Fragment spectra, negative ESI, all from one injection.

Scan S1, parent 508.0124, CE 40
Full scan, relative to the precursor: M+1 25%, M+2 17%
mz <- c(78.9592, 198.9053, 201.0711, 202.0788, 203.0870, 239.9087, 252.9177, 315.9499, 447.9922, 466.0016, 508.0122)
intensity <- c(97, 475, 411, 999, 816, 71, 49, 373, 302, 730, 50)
Losses from the precursor: C2H2O to 466.0016, C2H4O2 to 447.9922. Elutes at 349 s.

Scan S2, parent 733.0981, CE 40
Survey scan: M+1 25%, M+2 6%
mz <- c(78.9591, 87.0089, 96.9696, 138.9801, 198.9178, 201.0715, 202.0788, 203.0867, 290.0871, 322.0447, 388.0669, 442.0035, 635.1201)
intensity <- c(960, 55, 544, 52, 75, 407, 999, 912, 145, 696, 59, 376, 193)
Formula candidates: C26H31N4O15P2S- (score 0.10, explains 94%). Low-mass fragments fit 87.0089 C3H3O3-. Elutes at 346 s.

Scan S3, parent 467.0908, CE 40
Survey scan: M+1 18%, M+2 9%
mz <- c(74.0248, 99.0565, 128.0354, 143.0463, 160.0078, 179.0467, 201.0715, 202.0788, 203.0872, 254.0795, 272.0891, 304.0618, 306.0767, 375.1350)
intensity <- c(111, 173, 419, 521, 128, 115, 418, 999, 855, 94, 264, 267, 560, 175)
Low-mass fragments fit 143.0463 C5H7N2O3-, 128.0354 C5H6NO3-, 99.0565 C4H7N2O-, 74.0248 C2H4NO2-. Elutes at 352 s.

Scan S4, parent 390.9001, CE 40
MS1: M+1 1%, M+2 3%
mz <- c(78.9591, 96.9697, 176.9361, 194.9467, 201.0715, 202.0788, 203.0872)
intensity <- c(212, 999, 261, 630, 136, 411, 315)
Likely salt cluster ion: C4H11O12P2K2-. Confidence 0.91. Elutes at 342 s.

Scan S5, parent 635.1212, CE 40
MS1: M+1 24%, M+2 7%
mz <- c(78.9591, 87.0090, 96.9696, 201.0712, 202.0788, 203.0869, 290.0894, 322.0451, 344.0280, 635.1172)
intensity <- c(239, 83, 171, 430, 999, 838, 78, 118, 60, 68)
ion <- c("O3P- metaphosphate", NA, "H2O4P- dihydrogen phosphate", NA, NA, NA, "C8H18N3NaO5P-", NA, NA, "C20H29N4NaO16P- precursor")
[M+Na-2H]- of C20H31N4O16P, probably CMP-N-acetyl-beta-neuraminate, CC(=O)NC1C(O)CC(OP(=O)(O)OCC2OC(n3ccc(N)nc3=O)C(O)C2O)(C(=O)O)OC1C(O)C(O)CO. This ion alone may not settle the call. Confidence 0.71. Elutes at 346 s.

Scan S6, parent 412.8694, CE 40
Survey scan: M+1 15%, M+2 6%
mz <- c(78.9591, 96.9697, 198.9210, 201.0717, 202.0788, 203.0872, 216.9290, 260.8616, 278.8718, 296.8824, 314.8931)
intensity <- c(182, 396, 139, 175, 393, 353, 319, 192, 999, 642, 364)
Likely inorganic or metal-containing ion. Confidence 0.80. Elutes at 342 s.

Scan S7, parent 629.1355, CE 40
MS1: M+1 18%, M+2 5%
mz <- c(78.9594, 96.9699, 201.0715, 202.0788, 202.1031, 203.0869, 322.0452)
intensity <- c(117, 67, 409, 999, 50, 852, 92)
ion <- c("O3P-", "H2O4P-", NA, NA, NA, NA, "C9H13N3O8P-")
Likely formula C20H31N4O17P ([M-H]-, ion C20H30N4O17P-). Confidence 0.71. Elutes at 356 s.
Chance of each structure for C20H31N4O17P [M-H]-: CMP-N-glycoloyl-beta-neuraminic acid, Nc1ccn(C2OC(COP(=O)(O)OC3(C(=O)O)CC(O)C(NC(=O)CO)C(C(O)C(O)CO)O3)C(O)C2O)c(=O)n1 0.39; Nc1ccn(C2OC(COP(=O)(O)O)C(OC(=O)C3(O)CC(O)C(NC(=O)CO)C(C(O)C(O)CO)O3)C2O)c(=O)n1 0.05; Nc1ccn(C2OC(COP(=O)(O)OCC(O)C(O)C3OC(O)(C(=O)O)CC(O)C3NC(=O)CO)C(O)C2O)c(=O)n1 0.04; other 0.52

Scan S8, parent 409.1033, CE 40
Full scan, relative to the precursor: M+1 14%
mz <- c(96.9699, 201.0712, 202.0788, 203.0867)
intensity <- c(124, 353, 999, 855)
Unassigned. Elutes at 357 s.

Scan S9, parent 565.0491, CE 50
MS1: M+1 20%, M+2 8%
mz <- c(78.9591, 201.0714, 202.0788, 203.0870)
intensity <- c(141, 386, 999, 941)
ion <- c("O3P-", NA, NA, NA)
Likely formula C15H24N2O17P2 ([M-H]-, ion C15H23N2O17P2-). Class: Pyrimidine nucleotides. Confidence 0.76. Elutes at 345 s.
Chance of each structure for C15H24N2O17P2 [M-H]-: Uridine diphosphate glucose, O=c1nc(O)ccn1C1OC(COP(=O)(O)OP(=O)(O)OC2OC(CO)C(O)C(O)C2O)C(O)C1O 0.30; other 0.70

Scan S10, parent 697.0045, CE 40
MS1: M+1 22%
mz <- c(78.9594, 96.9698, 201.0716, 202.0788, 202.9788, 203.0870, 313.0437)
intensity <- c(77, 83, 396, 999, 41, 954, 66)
Formula candidates: C21H18N2O23P- (score 0.34, explains 84%). Elutes at 340 s.

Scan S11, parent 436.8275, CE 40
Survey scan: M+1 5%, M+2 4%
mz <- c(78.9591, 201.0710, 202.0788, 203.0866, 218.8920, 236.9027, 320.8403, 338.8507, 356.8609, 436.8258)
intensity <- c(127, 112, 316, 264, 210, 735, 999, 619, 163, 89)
Likely inorganic or metal-containing ion. Confidence 0.80. Elutes at 342 s.

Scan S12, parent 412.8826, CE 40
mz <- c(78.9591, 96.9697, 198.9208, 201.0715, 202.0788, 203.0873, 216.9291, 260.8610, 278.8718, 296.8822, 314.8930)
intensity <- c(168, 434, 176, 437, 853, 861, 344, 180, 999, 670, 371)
Likely inorganic or metal-containing ion. Confidence 0.80. The spectrum may be mixed. Elutes at 344 s.

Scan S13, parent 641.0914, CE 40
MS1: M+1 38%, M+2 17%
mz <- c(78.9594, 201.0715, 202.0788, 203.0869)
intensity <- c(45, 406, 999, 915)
Formula candidates: C27H26ClO16- (score 0.08, explains 66%). Elutes at 358 s.

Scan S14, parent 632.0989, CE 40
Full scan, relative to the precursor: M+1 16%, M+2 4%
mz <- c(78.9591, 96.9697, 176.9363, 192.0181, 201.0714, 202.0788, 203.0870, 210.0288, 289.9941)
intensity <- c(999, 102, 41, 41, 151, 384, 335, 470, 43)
Likely inorganic or metal-containing ion. Confidence 0.80. Elutes at 350 s.

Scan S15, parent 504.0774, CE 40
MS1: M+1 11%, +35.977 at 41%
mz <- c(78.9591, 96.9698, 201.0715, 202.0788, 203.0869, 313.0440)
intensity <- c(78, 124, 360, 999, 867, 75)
Likely copper adduct ion: CuC17H26N2O10Na-. Confidence 0.68. Elutes at 340 s.

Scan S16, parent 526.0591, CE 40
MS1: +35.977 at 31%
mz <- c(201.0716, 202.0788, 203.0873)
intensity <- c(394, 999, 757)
Formula candidates: C20H20N3O10S2- (score 0.09, explains 86%). Elutes at 341 s.

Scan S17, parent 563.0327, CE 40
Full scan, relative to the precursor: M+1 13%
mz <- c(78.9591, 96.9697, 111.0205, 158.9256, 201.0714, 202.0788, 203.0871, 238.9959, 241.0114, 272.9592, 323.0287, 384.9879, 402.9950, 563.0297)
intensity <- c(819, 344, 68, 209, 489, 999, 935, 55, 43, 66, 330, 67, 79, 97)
ion <- c("O3P-", "H2O4P-", "C4H3N2O2-", NA, NA, NA, NA, "C6H8O8P-", "C6H10O8P-", NA, "C9H12N2O9P-", "C14H11O9P2-", "C9H13N2O12P2-", "C15H21N2O17P2- precursor")
Tentatively O=C1C(O)C(CO)OC(OP(=O)(O)OP(=O)(O)OCC2OC(n3ccc(=O)[nH]c3=O)C(O)C2O)C1O (C15H22N2O17P2, [M-H]-). Class: Pyrimidine nucleotides. Confidence 0.64. Elutes at 348 s.
Chance of each structure for C15H22N2O17P2 [M-H]-: O=C1C(O)C(CO)OC(OP(=O)(O)OP(=O)(O)OCC2OC(n3ccc(=O)[nH]c3=O)C(O)C2O)C1O 0.64; other 0.36

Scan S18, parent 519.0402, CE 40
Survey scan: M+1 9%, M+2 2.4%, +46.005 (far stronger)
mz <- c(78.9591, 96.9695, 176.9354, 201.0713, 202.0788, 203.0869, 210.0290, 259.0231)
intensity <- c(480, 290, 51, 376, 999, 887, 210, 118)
Likely copper adduct ion: CuC17H23NO12Na-. Confidence 0.60. Elutes at 351 s.

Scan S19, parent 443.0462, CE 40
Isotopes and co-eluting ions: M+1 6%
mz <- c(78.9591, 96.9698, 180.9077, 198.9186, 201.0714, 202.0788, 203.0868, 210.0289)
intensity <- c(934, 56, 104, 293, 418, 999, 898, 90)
Likely copper adduct ion: CuC12H23NO11Na-. Confidence 0.53. Elutes at 351 s.

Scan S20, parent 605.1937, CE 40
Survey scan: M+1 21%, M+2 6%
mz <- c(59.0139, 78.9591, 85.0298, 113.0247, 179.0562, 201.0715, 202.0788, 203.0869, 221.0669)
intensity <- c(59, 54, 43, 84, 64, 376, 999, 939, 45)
Low-mass fragments fit 113.0247 C5H5O3-, 59.0139 C2H3O2-. Elutes at 355 s.

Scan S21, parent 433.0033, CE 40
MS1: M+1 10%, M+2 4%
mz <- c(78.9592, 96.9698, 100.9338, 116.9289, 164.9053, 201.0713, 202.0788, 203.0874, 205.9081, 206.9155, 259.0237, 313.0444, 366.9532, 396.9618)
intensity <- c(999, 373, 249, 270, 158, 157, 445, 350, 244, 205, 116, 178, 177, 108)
Likely inorganic or metal-containing ion. Confidence 0.65. Elutes at 340 s.

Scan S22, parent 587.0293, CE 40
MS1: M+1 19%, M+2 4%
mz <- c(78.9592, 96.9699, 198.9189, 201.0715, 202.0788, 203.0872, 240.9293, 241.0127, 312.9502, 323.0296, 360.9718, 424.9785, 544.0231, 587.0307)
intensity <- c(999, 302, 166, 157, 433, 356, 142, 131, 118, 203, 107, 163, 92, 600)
ion <- c("O3P-", "H2O4P-", NA, NA, NA, NA, "C2H4NaO8P2-", NA, NA, NA, NA, "C11H11N2O12P2-", "C14H21NNaO16P2- (HNCO lost)", "C15H22N2NaO17P2- precursor")
[M+Na-2H]- of C15H24N2O17P2; a weak lead is Uridine diphosphate glucose, O=c1nc(O)ccn1C1OC(COP(=O)(O)OP(=O)(O)OC2OC(CO)C(O)C(O)C2O)C(O)C1O or something close to it. Class: Pyrimidine nucleotides. This ion alone may not settle the call. Confidence 0.67. Elutes at 348 s.

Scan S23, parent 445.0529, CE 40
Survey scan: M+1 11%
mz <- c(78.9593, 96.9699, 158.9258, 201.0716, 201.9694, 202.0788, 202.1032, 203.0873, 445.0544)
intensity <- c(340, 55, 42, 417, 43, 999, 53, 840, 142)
ion <- c("O3P-", "H2O4P-", NA, NA, NA, NA, NA, NA, "C11H19N4O11P2- precursor")
[M-H]- of C11H20N4O11P2; a weak lead is Cdp-ethanolamine, NCCOP(=O)(O)OP(=O)(O)OCC1OC(n2ccc(N)nc2=O)C(O)C1O or something close to it. Class: Pyrimidine nucleotides. Confidence 0.65. Elutes at 353 s.
Chance of each structure for C11H20N4O11P2 [M-H]-: Cdp-ethanolamine, NCCOP(=O)(O)OP(=O)(O)OCC1OC(n2ccc(N)nc2=O)C(O)C1O 0.33; other 0.67

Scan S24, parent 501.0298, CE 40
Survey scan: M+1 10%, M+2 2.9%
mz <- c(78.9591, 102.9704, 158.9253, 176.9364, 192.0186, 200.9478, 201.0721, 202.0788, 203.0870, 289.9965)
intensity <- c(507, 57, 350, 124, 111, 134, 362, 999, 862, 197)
Likely copper adduct ion: CuC11H23N4O12Cl-. Confidence 0.56. Elutes at 350 s.

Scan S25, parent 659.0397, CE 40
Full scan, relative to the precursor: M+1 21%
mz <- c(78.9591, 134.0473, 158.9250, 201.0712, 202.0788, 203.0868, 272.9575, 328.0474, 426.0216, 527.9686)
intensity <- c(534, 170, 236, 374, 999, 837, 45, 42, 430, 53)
Formula candidates: C17H21N6O18P2- (score 0.47, explains 86%). Low-mass fragments fit 134.0473 C5H4N5-. Elutes at 349 s.

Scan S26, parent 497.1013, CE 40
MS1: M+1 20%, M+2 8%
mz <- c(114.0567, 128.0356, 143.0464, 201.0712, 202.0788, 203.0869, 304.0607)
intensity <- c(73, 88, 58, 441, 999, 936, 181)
Low-mass fragments fit 143.0464 C5H7N2O3-, 128.0356 C5H6NO3-. Elutes at 352 s.

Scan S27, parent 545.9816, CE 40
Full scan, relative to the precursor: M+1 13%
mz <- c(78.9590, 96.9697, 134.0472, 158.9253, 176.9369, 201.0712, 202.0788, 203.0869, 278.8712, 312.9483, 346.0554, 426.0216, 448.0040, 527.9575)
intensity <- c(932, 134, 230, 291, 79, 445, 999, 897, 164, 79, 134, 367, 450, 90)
Losses from the precursor: H3PO4 to 448.0040. Low-mass fragments fit 134.0472 C5H4N5-. Elutes at 349 s.

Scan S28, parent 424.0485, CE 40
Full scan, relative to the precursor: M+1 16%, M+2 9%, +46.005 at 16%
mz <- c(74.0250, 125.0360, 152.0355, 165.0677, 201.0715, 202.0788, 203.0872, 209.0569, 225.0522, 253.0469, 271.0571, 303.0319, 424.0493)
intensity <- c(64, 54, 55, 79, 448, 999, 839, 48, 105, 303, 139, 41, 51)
Low-mass fragments fit 125.0360 C5H5N2O2-, 74.0250 C2H4NO2-. Elutes at 351 s.

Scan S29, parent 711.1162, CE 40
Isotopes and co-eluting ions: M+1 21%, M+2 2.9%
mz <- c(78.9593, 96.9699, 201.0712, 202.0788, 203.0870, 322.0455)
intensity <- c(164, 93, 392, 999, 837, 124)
Formula candidates: C19H37O24P2- (score 0.57, explains 100%). If right, neutral C19H38O24P2, [M-H]-. If C19H37O24P2-: fragment formulas: 96.9699 H2O4P-, 78.9593 O3P-. Elutes at 346 s.

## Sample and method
Instrument: Thermo Orbitrap Exploris 120
Run details: run type: pooled QC; material: Tumor cells; chromatography: HILIC; Atlantis Premier BEH Z-HILIC Column (2.1 × 100 mm, 1.7 μm)
Dataset: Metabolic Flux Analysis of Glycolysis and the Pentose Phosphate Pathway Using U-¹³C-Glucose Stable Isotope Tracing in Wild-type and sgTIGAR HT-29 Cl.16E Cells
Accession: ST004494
